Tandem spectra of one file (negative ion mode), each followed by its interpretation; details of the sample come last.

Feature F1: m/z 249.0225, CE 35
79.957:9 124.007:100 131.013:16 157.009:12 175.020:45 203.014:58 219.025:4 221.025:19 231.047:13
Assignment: Best ion formula, uncertain: C4H13N2O6S2-. A better scan would help confirm this. Retention time: 44 s.

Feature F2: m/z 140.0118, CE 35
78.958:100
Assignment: Best ion formula, uncertain: C2H7NO4P-. May be an in-source fragment. Confidence 0.86. Retention time: 46 s.
Fragment ions: 78.958: O3P- loss of C2H7NO

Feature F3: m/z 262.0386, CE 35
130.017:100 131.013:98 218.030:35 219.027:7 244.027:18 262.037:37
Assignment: Reads as metal adduct ion. Confidence 0.60. Retention time: 45 s.

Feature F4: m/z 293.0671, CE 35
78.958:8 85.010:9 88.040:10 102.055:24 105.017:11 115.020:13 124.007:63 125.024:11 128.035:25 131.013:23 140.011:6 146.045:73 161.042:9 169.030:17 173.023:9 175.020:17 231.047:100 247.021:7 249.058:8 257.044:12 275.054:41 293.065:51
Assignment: Losses from the precursor: H2O to 275.054, 2 H2O to 257.044, C6H10O5 to 131.013. No confident formula. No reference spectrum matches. Retention time: 45 s.

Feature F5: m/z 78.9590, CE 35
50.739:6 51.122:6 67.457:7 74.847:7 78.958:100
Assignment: Composition O3P-; not identified further. May be an in-source fragment. Retention time: 42 s.

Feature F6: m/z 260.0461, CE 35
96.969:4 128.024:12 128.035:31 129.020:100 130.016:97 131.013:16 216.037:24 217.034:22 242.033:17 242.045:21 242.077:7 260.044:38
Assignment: Losses from the precursor: H2O to 242.033. No confident formula. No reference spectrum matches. Retention time: 45 s.

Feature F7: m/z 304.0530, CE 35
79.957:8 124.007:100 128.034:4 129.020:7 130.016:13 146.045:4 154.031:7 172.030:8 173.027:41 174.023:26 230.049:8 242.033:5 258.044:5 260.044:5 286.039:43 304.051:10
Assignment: Losses from the precursor: H2O to 286.039. Ranked ion formulas (unconfirmed): C10H15N3O4PS- (score 0.13, explains 72%). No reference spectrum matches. Retention time: 46 s.

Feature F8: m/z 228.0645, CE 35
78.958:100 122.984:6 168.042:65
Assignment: Likely Phosphocholine, C[N+](C)(C)CCOP(=O)([O-])O (C5H14NO4P, [M+HCOO]-). Confidence 0.88. Retention time: 41 s.
Chance of each structure: 88% Phosphocholine, C[N+](C)(C)CCOP(=O)([O-])O as [M+HCOO]-; 3% Demanyl phosphate, CN(C)CCOP(=O)(O)O as [M+CH3COO]-; 9% something else
Fragment ions: 78.958: O3P- metaphosphate; 122.984: C2H4O4P- loss of C4H11NO2; 168.042: C4H11NO4P- loss of C2H4O2

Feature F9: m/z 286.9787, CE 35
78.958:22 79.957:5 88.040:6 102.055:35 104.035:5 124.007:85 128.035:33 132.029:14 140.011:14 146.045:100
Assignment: No confident formula. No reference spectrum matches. The spectrum may be mixed. Retention time: 44 s.

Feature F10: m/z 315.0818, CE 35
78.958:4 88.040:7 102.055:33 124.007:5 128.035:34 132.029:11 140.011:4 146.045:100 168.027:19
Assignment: No confident formula. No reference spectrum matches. Retention time: 46 s.

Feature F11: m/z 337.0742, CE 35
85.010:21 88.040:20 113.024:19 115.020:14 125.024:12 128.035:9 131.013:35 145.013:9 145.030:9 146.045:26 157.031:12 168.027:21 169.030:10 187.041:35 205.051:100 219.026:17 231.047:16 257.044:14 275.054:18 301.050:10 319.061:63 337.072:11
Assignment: Losses from the precursor: H2O to 319.061, 2 H2O to 301.050. No confident formula. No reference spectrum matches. Retention time: 46 s.

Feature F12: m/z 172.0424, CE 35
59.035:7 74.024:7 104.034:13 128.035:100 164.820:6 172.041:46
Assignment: No confident formula. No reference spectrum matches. Retention time: 47 s.

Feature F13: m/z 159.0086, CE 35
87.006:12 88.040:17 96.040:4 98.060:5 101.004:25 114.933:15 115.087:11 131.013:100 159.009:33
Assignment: Losses from the precursor: CO to 131.013. No confident formula. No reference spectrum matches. Retention time: 47 s.

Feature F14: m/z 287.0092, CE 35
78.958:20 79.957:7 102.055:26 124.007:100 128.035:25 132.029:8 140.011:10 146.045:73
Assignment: No confident formula. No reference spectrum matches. The spectrum may be mixed. Retention time: 43 s.

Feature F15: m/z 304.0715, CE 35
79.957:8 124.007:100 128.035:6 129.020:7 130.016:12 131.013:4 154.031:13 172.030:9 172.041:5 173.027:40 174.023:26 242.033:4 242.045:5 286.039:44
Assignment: Best ion formula, uncertain: C8H18NO9S-. This ion alone may not settle the call. Confidence 0.80. The spectrum may be mixed. Retention time: 44 s.
Fragment ions: 124.007: C2H6NO3S- loss of C6H12O6; 128.035: C5H6NO3- loss of C3H12O6S; 173.027: C7H9O3S- loss of CH9NO6; 242.033: C6H12NO7S- loss of C2H6O2

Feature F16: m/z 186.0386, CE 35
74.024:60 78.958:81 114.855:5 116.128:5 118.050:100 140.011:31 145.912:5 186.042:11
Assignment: Best ion formula, uncertain: C5H9NNaO5-. This ion alone may not settle the call. Confidence 0.84. Retention time: 42 s.
Fragment ions: 74.024: C2H4NO2- loss of C3H5NaO3; 118.050: C4H8NO3- loss of CHNaO2

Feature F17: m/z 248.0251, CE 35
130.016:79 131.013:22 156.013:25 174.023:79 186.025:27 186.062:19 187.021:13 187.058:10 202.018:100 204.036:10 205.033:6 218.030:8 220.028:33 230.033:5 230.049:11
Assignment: Losses from the precursor: CO to 220.028, CH2O2 to 202.018, C2H2O3 to 174.023. No confident formula. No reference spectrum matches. Retention time: 47 s.

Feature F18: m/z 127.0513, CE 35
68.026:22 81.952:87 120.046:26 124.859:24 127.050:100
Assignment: Best ion formula, uncertain: C5H7N2O2-. Retention time: 44 s.

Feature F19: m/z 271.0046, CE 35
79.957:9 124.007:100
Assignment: Best ion formula, uncertain: C4H12N2NaO6S2-. This ion alone may not settle the call. Confidence 0.75. Retention time: 43 s.
Fragment ions: 124.007: C2H6NO3S- loss of C2H6NNaO3S

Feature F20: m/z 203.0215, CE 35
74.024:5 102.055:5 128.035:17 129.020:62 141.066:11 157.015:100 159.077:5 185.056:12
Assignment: Losses from the precursor: CH2O2 to 157.015, C2H2O3 to 129.020. No confident formula. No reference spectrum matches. The spectrum may be mixed. Retention time: 47 s.

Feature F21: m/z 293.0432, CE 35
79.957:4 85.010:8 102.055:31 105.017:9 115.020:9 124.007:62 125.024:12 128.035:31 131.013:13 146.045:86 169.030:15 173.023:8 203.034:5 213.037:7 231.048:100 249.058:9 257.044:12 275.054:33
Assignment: No confident formula. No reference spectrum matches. The spectrum may be mixed. Retention time: 43 s.

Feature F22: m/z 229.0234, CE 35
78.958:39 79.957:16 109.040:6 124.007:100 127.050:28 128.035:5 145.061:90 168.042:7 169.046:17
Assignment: No confident formula. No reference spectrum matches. Retention time: 42 s.

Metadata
Source: Homo sapiens
Acquired on: Thermo Fusion Tribrid Orbitrap
This injection: material: colon biopsy; clinical group: non-IBD control; treatment: none (non-IBD control); chromatography: Reversed phase; ACQUITY UPLC CSH C18 (100 x 1 mm, 1.7 um); sample source: Biopsy
Title: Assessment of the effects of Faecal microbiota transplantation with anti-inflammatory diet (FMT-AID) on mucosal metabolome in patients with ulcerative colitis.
